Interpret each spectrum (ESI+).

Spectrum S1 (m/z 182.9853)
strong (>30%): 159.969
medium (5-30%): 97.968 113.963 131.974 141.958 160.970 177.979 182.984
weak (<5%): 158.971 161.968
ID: Reads as inorganic or metal-containing ion. Estimated probability 0.80. Retention time: 10.0 min.

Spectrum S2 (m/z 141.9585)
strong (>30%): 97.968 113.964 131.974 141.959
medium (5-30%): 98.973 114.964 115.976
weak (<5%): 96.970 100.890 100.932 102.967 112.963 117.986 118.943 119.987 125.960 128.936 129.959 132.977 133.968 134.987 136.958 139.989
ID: Reads as inorganic or metal-containing ion. Estimated probability 0.80. Retention time: 10.0 min.

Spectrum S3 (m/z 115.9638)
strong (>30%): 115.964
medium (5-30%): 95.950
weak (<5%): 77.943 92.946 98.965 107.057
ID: Reads as inorganic or metal-containing ion. This scan alone may not settle the call. Estimated probability 0.76. Retention time: 10.0 min.

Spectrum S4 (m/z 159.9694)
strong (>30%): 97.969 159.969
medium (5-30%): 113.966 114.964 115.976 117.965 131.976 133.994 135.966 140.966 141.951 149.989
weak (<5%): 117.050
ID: Tentative composition C4H2NO4S+. This scan alone may not settle the call. Retention time: 10.0 min.

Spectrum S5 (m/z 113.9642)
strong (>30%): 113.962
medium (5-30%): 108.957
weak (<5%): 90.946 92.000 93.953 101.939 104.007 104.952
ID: Reads as inorganic or metal-containing ion. Estimated probability 0.80. Retention time: 10.0 min.

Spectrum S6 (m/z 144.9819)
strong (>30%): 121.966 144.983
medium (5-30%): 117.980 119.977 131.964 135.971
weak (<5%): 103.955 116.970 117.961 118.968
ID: Reads as inorganic or metal-containing ion. Estimated probability 0.80. Retention time: 10.0 min.

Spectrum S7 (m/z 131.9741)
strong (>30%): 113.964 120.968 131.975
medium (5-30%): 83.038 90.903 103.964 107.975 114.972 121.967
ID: Reads as inorganic or metal-containing ion. Estimated probability 0.80. Retention time: 10.0 min.

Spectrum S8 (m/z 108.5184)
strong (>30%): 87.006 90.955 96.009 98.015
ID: Reads as inorganic or metal-containing ion. This scan alone may not settle the call. Estimated probability 0.74. Retention time: 10.0 min.

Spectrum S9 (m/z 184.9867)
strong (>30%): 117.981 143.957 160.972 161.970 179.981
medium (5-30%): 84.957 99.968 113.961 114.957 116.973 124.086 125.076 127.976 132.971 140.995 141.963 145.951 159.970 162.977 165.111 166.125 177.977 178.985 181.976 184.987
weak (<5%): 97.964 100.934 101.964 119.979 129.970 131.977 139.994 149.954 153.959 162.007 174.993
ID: Reads as inorganic or metal-containing ion. Estimated probability 0.80. Retention time: 10.0 min.

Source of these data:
Organism or sample type: Homo sapiens
Acquired on: maXis
Study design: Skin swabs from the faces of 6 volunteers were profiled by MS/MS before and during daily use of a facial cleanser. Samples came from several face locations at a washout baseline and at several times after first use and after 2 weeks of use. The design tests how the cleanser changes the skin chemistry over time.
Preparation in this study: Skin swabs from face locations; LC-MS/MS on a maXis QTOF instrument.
This injection: time: day 14, 24 hours after use; material: facial skin swab; treatment: Colgate facial cleanser
Project: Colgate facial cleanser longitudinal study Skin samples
